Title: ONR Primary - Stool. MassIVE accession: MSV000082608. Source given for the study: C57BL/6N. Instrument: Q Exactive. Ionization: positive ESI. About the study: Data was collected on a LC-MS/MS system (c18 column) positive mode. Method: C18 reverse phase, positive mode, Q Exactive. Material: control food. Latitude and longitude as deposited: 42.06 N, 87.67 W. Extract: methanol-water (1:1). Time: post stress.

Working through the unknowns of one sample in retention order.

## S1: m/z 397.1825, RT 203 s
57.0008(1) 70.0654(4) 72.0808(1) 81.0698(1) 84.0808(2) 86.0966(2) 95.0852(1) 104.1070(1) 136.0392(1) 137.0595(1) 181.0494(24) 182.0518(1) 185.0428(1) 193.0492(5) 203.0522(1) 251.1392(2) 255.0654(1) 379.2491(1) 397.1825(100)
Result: Fragments with one fitting formula: 86.0966 C5H12N+, 84.0808 C5H10N+, 70.0654 C4H8N+. Possible markers: 70.0654 (proline immonium).

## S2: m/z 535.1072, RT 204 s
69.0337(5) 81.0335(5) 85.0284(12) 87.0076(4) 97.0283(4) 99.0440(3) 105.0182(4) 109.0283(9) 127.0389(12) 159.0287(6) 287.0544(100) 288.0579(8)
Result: [M+H]+ of C24H22O14; probably UNII-Y21Y84KXUM, O=C(O)CC(=O)OCC1OC(Oc2c(-c3ccc(O)cc3)oc3cc(O)cc(O)c3c2=O)C(O)C(O)C1O or a near isomer.
Chance of each structure for C24H22O14 [M+H]+: UNII-Y21Y84KXUM, O=C(O)CC(=O)OCC1OC(Oc2c(-c3ccc(O)cc3)oc3cc(O)cc(O)c3c2=O)C(O)C(O)C1O, p=76% | none of these, p=24%
Peaks: m/z 287.0544 C15H11O6+ | m/z 159.0287 C6H7O5+ | m/z 127.0389 C6H7O3+ | m/z 109.0283 C6H5O2+ | m/z 85.0284 C4H5O2+ | m/z 81.0335 C5H5O+ | m/z 69.0337 C4H5O+

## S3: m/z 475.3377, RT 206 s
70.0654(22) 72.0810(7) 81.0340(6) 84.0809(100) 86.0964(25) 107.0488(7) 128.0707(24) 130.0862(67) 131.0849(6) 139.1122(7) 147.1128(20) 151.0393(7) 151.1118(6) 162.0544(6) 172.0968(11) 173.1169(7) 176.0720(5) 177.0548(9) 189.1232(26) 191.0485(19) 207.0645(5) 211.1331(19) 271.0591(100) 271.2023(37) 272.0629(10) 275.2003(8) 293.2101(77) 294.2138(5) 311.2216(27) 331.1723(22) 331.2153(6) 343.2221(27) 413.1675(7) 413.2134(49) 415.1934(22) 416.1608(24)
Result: Ion formula probably C24H47N2O7+. Another ion of the same compound would help confirm this.
Peaks: m/z 343.2221 C17H31N2O5+ | m/z 311.2216 C18H31O4+ | m/z 271.2023 C14H27N2O3+ | m/z 211.1331 C12H19O3+ | m/z 207.0645 C11H11O4+ | m/z 189.1232 C8H17N2O3+ | m/z 177.0548 C10H9O3+ | m/z 173.1169 C9H17O3+ | m/z 172.0968 C8H14NO3+ | m/z 162.0544 C9H8NO2+ | m/z 151.1118 C10H15O+ | m/z 151.0393 C8H7O3+ | m/z 147.1128 C6H15N2O2+ | m/z 139.1122 C9H15O+ | m/z 131.0849 C10H11+ | m/z 130.0862 C6H12NO2+ | m/z 128.0707 C6H10NO2+ | m/z 107.0488 C7H7O+ | m/z 86.0964 C5H12N+ | m/z 84.0809 C5H10N+ | m/z 81.0340 C5H5O+ | m/z 72.0810 C4H10N+ | m/z 70.0654 C4H8N+

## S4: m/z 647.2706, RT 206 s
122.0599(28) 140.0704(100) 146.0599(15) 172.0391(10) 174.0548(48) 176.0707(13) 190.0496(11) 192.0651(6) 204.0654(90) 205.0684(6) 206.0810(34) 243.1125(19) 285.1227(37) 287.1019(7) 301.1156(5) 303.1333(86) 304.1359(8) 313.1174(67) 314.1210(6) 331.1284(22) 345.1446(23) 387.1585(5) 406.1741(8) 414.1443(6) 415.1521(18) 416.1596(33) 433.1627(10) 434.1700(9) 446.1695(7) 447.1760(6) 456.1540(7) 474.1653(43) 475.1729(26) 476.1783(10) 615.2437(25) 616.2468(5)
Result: Likely formula C34H38N4O9 ([M+H]+, ion C34H39N4O9+). Likely class: Tetrapyrroles and derivatives.
Chance of each structure for C34H38N4O9 [M+H]+: COC(=O)C1C(=O)c2c([nH]c(Cc3[nH]c(C=O)c(C)c3CCO)c2C)C1c1[nH]c(C=C2NC(=O)C(CO)=C2C)c(C)c1CCC(=O)O (in silico), p=15% | none of these, p=85%
Peaks: m/z 615.2437 C33H35N4O8+ loss of CH4O | m/z 474.1653 C26H24N3O6+ | m/z 456.1540 C26H22N3O5+ | m/z 447.1760 C22H27N2O8+ | m/z 446.1695 C25H24N3O5+ | m/z 434.1700 C24H24N3O5+ | m/z 416.1596 C24H22N3O4+ | m/z 414.1443 C24H20N3O4+ | m/z 406.1741 C23H24N3O4+ | m/z 387.1585 C25H23O4+ | m/z 345.1446 C18H21N2O5+ | m/z 331.1284 C17H19N2O5+ | m/z 313.1174 C17H17N2O4+ | m/z 303.1333 C16H19N2O4+ | m/z 287.1019 C15H15N2O4+ | m/z 285.1227 C16H17N2O3+ | m/z 243.1125 C14H15N2O2+ | m/z 206.0810 C11H12NO3+ | m/z 204.0654 C11H10NO3+ | m/z 192.0651 C10H10NO3+ | m/z 190.0496 C10H8NO3+ | m/z 176.0707 C10H10NO2+ | m/z 174.0548 C10H8NO2+ | m/z 172.0391 C10H6NO2+ | m/z 146.0599 C9H8NO+ | m/z 140.0704 C7H10NO2+ | m/z 122.0599 C7H8NO+

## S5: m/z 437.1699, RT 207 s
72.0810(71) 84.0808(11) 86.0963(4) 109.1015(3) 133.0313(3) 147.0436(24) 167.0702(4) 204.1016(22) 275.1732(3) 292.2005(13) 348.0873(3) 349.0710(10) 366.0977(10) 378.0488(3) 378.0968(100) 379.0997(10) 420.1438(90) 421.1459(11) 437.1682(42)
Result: Ion formula probably C24H25N2O6+. A better scan would help confirm this.
Peaks: m/z 437.1682 C24H25N2O6+ (precursor) | m/z 420.1438 C24H22NO6+ loss of NH3 | m/z 378.0968 C21H16NO6+ loss of C3H9N | m/z 366.0977 C20H16NO6+ loss of C4H9N | m/z 349.0710 C20H13O6+ loss of C4H12N2 | m/z 204.1016 C12H14NO2+ | m/z 147.0436 C9H7O2+ | m/z 84.0808 C5H10N+ | m/z 72.0810 C4H10N+

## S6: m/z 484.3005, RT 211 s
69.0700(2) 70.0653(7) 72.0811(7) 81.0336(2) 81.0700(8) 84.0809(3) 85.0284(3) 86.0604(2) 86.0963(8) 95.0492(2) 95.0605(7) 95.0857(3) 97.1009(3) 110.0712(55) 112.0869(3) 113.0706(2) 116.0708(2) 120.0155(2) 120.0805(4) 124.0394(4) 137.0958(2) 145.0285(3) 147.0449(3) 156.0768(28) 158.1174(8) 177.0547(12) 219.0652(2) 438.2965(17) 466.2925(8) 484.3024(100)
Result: Likely formula C24H41N3O7 ([M+H]+, ion C24H42N3O7+). Likely class: Carboxylic acids and derivatives.
Peaks: m/z 484.3024 C24H42N3O7+ (precursor) | m/z 466.2925 C24H40N3O6+ loss of H2O | m/z 438.2965 C23H40N3O5+ loss of CH2O2 | m/z 177.0547 C10H9O3+ | m/z 158.1174 C8H16NO2+ | m/z 156.0768 C6H10N3O2+ | m/z 147.0449 C9H7O2+ | m/z 145.0285 C9H5O2+ | m/z 137.0958 C9H13O+ | m/z 124.0394 C6H6NO2+ | m/z 120.0805 C8H10N+ | m/z 113.0706 C5H9N2O+ | m/z 112.0869 C5H10N3+ | m/z 110.0712 C5H8N3+ | m/z 97.1009 C7H13+ | m/z 95.0857 C7H11+ | m/z 95.0605 C5H7N2+ | m/z 95.0492 C6H7O+ | m/z 86.0963 C5H12N+ | m/z 85.0284 C4H5O2+ | m/z 84.0809 C5H10N+ | m/z 81.0700 C6H9+ | m/z 72.0811 C4H10N+ | m/z 70.0653 C4H8N+ | m/z 69.0700 C5H9+

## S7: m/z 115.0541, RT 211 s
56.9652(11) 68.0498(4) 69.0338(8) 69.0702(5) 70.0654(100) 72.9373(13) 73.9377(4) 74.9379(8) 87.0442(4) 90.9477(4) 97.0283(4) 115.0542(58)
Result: Not annotated.

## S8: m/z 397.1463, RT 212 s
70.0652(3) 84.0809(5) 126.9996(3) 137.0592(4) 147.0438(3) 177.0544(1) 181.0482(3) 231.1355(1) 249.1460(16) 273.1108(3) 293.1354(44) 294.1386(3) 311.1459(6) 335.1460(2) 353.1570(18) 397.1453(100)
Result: Losses from the precursor: CO2 to 353.1570, C3H2O3 to 311.1459. Fragments with one fitting formula: 84.0809 C5H10N+, 70.0652 C4H8N+.

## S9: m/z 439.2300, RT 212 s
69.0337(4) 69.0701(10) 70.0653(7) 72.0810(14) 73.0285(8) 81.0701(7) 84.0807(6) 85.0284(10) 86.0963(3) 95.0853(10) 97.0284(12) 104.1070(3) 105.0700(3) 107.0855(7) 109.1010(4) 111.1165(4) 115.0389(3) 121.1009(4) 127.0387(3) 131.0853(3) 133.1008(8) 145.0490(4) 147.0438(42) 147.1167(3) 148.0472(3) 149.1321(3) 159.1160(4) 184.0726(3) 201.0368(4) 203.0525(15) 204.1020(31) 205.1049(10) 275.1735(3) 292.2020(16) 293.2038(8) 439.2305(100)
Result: Fragments with one fitting formula: 149.1321 C11H17+, 147.1167 C11H15+, 133.1008 C10H13+, 131.0853 C10H11+, 127.0387 C6H7O3+, 121.1009 C9H13+, 115.0389 C5H7O3+, 111.1165 C8H15+, 109.1010 C8H13+, 107.0855 C8H11+, 105.0700 C8H9+, 104.1070 C5H14NO+, 97.0284 C5H5O2+, 95.0853 C7H11+, 86.0963 C5H12N+, 85.0284 C4H5O2+, 84.0807 C5H10N+, 81.0701 C6H9+, 73.0285 C3H5O2+, 72.0810 C4H10N+, 70.0653 C4H8N+, 69.0701 C5H9+, 69.0337 C4H5O+. Possible markers: 70.0653 (proline immonium).

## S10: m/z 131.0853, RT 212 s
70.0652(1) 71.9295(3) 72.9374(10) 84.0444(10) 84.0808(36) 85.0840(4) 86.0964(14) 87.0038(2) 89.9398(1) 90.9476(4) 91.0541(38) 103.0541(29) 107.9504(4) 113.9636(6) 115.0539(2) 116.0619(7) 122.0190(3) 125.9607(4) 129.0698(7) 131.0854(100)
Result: Losses from the precursor: C2H4 to 103.0541. Fragments with one fitting formula: 129.0698 C10H9+, 115.0539 C9H7+, 103.0541 C8H7+, 91.0541 C7H7+. Possible markers: 91.0541 (benzyl or tropylium).

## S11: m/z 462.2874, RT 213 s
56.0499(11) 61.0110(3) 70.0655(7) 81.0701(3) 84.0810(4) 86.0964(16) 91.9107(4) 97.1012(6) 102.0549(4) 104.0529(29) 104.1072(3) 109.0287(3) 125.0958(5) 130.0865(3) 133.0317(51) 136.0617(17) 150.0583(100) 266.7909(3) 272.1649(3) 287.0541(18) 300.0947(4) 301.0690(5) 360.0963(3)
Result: Ion formula probably C23H44NO6S+.
Peaks: m/z 150.0583 C5H12NO2S+ | m/z 133.0317 C5H9O2S+ | m/z 125.0958 C8H13O+ | m/z 104.0529 C4H10NS+ | m/z 102.0549 C4H8NO2+ | m/z 97.1012 C7H13+ | m/z 86.0964 C5H12N+ | m/z 70.0655 C4H8N+ | m/z 56.0499 C3H6N+

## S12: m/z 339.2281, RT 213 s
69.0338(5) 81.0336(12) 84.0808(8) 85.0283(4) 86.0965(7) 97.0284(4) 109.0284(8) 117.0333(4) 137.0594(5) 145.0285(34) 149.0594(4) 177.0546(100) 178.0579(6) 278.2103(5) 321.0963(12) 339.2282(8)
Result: Ion formula probably C18H31N2O4+. A better scan would help confirm this.
Peaks: m/z 339.2282 C18H31N2O4+ (precursor) | m/z 278.2103 C17H28NO2+ loss of CH3NO2 | m/z 177.0546 C10H9O3+ | m/z 145.0285 C9H5O2+ | m/z 137.0594 C8H9O2+ | m/z 117.0333 C8H5O+ | m/z 109.0284 C6H5O2+ | m/z 86.0965 C5H12N+ | m/z 85.0283 C4H5O2+ | m/z 84.0808 C5H10N+ | m/z 81.0336 C5H5O+ | m/z 69.0338 C4H5O+

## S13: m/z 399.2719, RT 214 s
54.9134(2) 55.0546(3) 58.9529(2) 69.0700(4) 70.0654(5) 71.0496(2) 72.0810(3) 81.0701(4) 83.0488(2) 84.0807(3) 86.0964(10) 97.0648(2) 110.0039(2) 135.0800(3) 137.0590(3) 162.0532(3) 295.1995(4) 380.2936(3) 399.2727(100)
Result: Fragments with one fitting formula: 97.0648 C6H9O+, 86.0964 C5H12N+, 84.0807 C5H10N+, 83.0488 C5H7O+, 81.0701 C6H9+, 72.0810 C4H10N+, 71.0496 C4H7O+, 70.0654 C4H8N+, 69.0700 C5H9+, 55.0546 C4H7+. Possible markers: 86.0964 (leucine or isoleucine immonium), 84.0807 (lysine or pipecolate immonium), 70.0654 (proline immonium).

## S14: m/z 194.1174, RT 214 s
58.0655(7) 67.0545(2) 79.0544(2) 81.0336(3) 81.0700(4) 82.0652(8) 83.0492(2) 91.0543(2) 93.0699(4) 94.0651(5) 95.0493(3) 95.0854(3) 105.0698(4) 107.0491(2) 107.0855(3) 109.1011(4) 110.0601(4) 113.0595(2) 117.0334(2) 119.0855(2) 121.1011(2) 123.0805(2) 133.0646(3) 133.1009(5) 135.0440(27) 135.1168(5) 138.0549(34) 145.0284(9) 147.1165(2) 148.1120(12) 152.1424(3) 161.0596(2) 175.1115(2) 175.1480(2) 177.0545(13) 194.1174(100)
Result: Likely formula C11H15NO2 ([M+H]+, ion C11H16NO2+).
Chance of each structure for C11H15NO2 [M+H]+: Isobutamben, CC(C)COC(=O)c1ccc(N)cc1, p=15% | none of these, p=85%
Peaks: m/z 194.1174 C11H16NO2+ (precursor) | m/z 148.1120 C10H14N+ loss of CH2O2 | m/z 138.0549 C7H8NO2+ loss of C4H8 | m/z 135.1168 C10H15+ loss of CHNO2 | m/z 135.0440 C8H7O2+ loss of C3H9N | m/z 133.1009 C10H13+ loss of CH3NO2 | m/z 133.0646 C9H9O+ loss of C2H7NO | m/z 123.0805 C8H11O+ loss of C3H5NO | m/z 121.1011 C9H13+ loss of C2H3NO2 | m/z 119.0855 C9H11+ loss of C2H5NO2 | m/z 117.0334 C8H5O+ loss of C3H11NO | m/z 113.0595 C6H9O2+ loss of C5H7N | m/z 110.0601 C6H8NO+ loss of C5H8O | m/z 109.1011 C8H13+ loss of C3H3NO2 | m/z 107.0855 C8H11+ loss of C3H5NO2 | m/z 107.0491 C7H7O+ loss of C4H9NO | m/z 105.0698 C8H9+ loss of C3H7NO2 | m/z 95.0854 C7H11+ loss of C4H5NO2 | m/z 95.0493 C6H7O+ loss of C5H9NO | m/z 94.0651 C6H8N+ | m/z 93.0699 C7H9+ | m/z 91.0543 C7H7+ | m/z 83.0492 C5H7O+ | m/z 82.0652 C5H8N+ | m/z 81.0700 C6H9+ | m/z 81.0336 C5H5O+ | m/z 79.0544 C6H7+ | m/z 67.0545 C5H7+ | m/z 58.0655 C3H8N+

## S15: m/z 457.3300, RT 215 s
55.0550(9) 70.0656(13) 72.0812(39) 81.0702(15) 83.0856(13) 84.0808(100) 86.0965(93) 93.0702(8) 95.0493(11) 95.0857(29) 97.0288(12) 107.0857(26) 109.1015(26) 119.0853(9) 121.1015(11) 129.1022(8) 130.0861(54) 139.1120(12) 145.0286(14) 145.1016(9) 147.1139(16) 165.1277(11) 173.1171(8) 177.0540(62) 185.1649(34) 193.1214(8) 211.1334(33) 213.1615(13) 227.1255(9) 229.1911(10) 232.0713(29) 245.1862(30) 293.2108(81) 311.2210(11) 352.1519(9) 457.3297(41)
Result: Fragments with one fitting formula: 173.1171 C9H17O3+, 165.1277 C11H17O+, 145.1016 C11H13+, 139.1120 C9H15O+, 130.0861 C6H12NO2+, 129.1022 C6H13N2O+, 121.1015 C9H13+, 119.0853 C9H11+, 109.1015 C8H13+, 107.0857 C8H11+, 97.0288 C5H5O2+, 95.0857 C7H11+, 95.0493 C6H7O+, 93.0702 C7H9+, 86.0965 C5H12N+, 84.0808 C5H10N+, 83.0856 C6H11+, 81.0702 C6H9+, 72.0812 C4H10N+, 70.0656 C4H8N+. Possible markers: 86.0965 (leucine or isoleucine immonium), 84.0808 (lysine or pipecolate immonium).

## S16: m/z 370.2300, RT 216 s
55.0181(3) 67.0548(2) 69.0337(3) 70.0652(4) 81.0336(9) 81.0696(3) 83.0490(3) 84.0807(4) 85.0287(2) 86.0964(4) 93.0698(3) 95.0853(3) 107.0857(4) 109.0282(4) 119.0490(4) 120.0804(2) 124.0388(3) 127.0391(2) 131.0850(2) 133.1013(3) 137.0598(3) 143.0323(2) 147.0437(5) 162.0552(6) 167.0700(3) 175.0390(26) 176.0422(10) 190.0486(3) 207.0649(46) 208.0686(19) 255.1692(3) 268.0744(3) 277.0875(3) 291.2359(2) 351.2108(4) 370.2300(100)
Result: Fragments with one fitting formula: 133.1013 C10H13+, 131.0850 C10H11+, 127.0391 C6H7O3+, 120.0804 C8H10N+, 109.0282 C6H5O2+, 107.0857 C8H11+, 95.0853 C7H11+, 93.0698 C7H9+, 86.0964 C5H12N+, 85.0287 C4H5O2+, 84.0807 C5H10N+, 83.0490 C5H7O+, 81.0696 C6H9+, 81.0336 C5H5O+, 70.0652 C4H8N+, 69.0337 C4H5O+, 67.0548 C5H7+, 55.0181 C3H3O+.
